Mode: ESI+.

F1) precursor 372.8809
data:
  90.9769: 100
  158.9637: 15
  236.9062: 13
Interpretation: Reads as inorganic or metal-containing ion. Retention time: 267 s.

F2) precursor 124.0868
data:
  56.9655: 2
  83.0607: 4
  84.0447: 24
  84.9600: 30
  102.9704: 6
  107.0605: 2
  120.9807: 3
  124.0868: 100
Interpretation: Ion formula probably C6H10N3+. This spectrum alone may not be enough to confirm it. Retention time: 263 s.

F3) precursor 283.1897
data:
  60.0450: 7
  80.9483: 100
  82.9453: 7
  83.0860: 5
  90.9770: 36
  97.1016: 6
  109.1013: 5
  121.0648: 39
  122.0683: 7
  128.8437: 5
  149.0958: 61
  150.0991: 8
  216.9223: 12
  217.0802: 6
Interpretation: The ion is C16H27O4+. A better scan would help confirm this. Much of the strong signal is not assigned to this ion. Retention time: 272 s.

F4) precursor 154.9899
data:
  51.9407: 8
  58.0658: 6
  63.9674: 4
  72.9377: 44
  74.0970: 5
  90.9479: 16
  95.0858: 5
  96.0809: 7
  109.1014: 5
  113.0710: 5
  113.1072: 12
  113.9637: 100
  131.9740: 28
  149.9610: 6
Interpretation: Reads as inorganic or metal-containing ion. Retention time: 265 s.

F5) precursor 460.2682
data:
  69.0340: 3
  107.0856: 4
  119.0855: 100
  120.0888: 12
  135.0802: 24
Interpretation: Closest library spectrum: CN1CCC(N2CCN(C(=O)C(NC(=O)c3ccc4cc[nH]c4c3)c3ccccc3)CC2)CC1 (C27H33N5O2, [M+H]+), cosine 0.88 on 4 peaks; too weak to name it. Low-mass fragments fit 135.0802 C9H11O+, 119.0855 C9H11+. Retention time: 285 s.

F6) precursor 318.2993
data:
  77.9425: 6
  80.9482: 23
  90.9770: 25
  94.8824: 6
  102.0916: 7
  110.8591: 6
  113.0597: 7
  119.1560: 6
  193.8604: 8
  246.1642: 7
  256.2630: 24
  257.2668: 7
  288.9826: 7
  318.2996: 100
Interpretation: Ion formula probably C18H40NO3+. A better scan would help confirm this. Retention time: 261 s.

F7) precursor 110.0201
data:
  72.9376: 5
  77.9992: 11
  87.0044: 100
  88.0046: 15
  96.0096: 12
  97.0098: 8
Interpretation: Probably not a sample metabolite as such: magnesium adduct ion, MgC2H4N3O+. A better scan would help confirm this. Retention time: 290 s.

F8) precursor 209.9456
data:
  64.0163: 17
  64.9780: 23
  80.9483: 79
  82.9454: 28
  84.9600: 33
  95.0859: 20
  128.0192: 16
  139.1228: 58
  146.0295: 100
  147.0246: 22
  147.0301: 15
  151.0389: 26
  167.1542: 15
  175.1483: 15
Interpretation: No confident match or formula. Retention time: 286 s.

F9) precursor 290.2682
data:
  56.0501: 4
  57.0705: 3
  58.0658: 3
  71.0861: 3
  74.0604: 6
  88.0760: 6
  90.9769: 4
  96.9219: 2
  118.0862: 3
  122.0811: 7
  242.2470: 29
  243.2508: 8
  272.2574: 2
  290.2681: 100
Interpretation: Ion C16H36NO3+, likely [M+H]+ of C16H35NO3; structure open. Retention time: 262 s.
Assigned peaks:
m/z 56.0501 C3H6N+
m/z 57.0705 C4H9+
m/z 58.0658 C3H8N+
m/z 71.0861 C5H11+
m/z 74.0604 C3H8NO+
m/z 88.0760 C4H10NO+
m/z 118.0862 C5H12NO2+
m/z 122.0811 C4H12NO3+
m/z 242.2470 C15H32NO+ (CH4O2 lost)
m/z 290.2681 C16H36NO3+ (precursor)
Possible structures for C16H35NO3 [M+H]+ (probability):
N,N-bis(2-hydroxyethyl)dodecan-1-amine oxide, CCCCCCCCCCCC[N+]([O-])(CCO)CCO (0.49)
not listed (0.51)

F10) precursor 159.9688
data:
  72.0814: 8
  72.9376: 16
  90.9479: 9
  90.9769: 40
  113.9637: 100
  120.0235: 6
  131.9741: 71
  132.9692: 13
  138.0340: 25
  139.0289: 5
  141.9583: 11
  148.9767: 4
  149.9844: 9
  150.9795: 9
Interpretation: Reads as inorganic or metal-containing ion. Retention time: 275 s.

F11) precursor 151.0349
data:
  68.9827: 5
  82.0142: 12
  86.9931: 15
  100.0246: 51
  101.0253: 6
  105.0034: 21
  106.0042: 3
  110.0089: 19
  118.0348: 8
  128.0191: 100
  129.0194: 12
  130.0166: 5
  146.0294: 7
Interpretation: Probably not a sample metabolite as such: magnesium adduct ion, MgC5H7N2O2+. Retention time: 255 s.

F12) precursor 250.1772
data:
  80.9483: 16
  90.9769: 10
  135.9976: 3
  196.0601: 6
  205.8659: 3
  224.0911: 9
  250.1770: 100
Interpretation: The ion is C13H25NNaO2+. This ion alone may not settle the call. Retention time: 265 s.

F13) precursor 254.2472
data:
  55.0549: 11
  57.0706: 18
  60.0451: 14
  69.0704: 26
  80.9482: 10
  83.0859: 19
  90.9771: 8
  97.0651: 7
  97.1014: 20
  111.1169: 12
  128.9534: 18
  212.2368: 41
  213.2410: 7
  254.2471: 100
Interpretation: Ion C16H32NO+, likely [M+H]+ of C16H31NO; structure open. Retention time: 265 s.
Assigned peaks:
m/z 55.0549 C4H7+
m/z 57.0706 C4H9+
m/z 60.0451 C2H6NO+
m/z 69.0704 C5H9+
m/z 83.0859 C6H11+
m/z 97.0651 C6H9O+
m/z 97.1014 C7H13+
m/z 111.1169 C8H15+
m/z 212.2368 C14H30N+ (C2H2O lost)
m/z 254.2471 C16H32NO+ (precursor)

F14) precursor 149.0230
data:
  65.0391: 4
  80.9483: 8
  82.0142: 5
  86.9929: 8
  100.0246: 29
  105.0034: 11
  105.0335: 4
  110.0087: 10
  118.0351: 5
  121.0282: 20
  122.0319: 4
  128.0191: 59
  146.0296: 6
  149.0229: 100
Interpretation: The ion is C8H5O3+. Retention time: 263 s.

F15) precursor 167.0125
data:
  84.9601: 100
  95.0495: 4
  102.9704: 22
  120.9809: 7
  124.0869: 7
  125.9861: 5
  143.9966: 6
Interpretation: Probably not a sample metabolite as such: calcium adduct ion, CaC5H7N2O2+. Retention time: 289 s.

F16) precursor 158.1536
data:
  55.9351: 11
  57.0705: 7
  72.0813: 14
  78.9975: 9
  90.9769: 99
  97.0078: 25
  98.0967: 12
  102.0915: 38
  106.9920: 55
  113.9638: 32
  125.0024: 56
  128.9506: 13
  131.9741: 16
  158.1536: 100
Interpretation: The ion is C9H20NO+. Much of the strong signal is not assigned to this ion. Retention time: 253 s.

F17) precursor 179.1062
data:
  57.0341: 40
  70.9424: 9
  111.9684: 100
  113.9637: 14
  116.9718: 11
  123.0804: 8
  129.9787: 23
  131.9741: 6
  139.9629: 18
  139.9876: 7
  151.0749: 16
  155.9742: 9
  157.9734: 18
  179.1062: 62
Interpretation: The ion is C11H15O2+. A better scan would help confirm this. Much of the strong signal is not assigned to this ion. Retention time: 266 s.

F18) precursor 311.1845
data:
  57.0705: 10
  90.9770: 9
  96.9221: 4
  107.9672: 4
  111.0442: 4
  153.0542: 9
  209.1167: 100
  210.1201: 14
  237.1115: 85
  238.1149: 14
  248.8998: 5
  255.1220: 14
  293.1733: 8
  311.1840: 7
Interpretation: Ion C17H27O5+, likely [M+H]+ of C17H26O5; structure open. Retention time: 270 s.
Assigned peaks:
m/z 57.0705 C4H9+
m/z 153.0542 C8H9O3+
m/z 209.1167 C12H17O3+
m/z 237.1115 C13H17O4+ (C4H10O lost)
m/z 255.1220 C13H19O5+ (C4H8 lost)
m/z 311.1840 C17H27O5+ (precursor)

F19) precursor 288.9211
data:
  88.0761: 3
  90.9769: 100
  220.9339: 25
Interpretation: Reads as inorganic or metal-containing ion. Retention time: 267 s.

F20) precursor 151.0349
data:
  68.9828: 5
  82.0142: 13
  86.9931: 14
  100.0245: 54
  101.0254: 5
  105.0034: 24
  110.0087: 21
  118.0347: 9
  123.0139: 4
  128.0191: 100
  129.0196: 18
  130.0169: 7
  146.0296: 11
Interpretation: Probably not a sample metabolite as such: magnesium adduct ion, MgC5H7N2O2+. Retention time: 283 s.

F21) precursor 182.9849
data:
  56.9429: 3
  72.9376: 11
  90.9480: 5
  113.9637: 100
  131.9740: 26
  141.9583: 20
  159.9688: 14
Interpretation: Reads as inorganic or metal-containing ion. Retention time: 274 s.

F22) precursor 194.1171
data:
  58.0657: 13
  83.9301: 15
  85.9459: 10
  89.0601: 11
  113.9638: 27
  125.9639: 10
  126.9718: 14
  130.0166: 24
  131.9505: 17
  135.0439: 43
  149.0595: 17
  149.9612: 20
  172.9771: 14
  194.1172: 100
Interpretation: The ion is C11H16NO2+. A better scan would help confirm this. Retention time: 254 s.

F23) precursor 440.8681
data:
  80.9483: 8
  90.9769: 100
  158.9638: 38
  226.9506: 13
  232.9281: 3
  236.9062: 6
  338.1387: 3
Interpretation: Reads as inorganic or metal-containing ion. Retention time: 280 s.

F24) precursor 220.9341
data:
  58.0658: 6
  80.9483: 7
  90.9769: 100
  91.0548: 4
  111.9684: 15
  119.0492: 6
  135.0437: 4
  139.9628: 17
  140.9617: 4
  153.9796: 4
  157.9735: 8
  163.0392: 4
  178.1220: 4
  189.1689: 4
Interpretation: Reads as inorganic or metal-containing ion. Retention time: 269 s.

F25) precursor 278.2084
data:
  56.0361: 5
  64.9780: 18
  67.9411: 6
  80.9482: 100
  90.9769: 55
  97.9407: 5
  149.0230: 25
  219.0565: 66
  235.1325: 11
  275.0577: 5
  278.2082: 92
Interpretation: The ion is C15H29NNaO2+. This ion alone may not settle the call. Much of the strong signal is not assigned to this ion. Retention time: 281 s.

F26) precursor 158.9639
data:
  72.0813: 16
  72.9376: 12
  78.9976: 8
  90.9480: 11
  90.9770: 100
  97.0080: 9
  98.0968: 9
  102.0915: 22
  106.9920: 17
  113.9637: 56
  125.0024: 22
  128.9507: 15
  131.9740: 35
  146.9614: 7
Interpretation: Reads as inorganic or metal-containing ion. Retention time: 264 s.

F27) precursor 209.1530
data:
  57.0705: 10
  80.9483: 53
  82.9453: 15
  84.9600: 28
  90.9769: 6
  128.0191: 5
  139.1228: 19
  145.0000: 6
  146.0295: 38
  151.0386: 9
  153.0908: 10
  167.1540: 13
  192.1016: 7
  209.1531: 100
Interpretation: The ion is C13H21O2+. A better scan would help confirm this. Much of the strong signal is not assigned to this ion. Retention time: 258 s.

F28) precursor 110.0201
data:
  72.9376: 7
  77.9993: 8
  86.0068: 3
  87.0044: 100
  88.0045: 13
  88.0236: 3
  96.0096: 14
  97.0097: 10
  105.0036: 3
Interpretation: Probably not a sample metabolite as such: magnesium adduct ion, MgC2H4N3O+. A better scan would help confirm this. Retention time: 268 s.

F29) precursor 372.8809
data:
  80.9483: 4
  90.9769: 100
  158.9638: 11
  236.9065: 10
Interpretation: Reads as inorganic or metal-containing ion. Retention time: 288 s.

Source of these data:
Acquired on: Q Exactive
Run details: run type: blank
Project: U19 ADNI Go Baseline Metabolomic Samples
Tags: plasma
Repository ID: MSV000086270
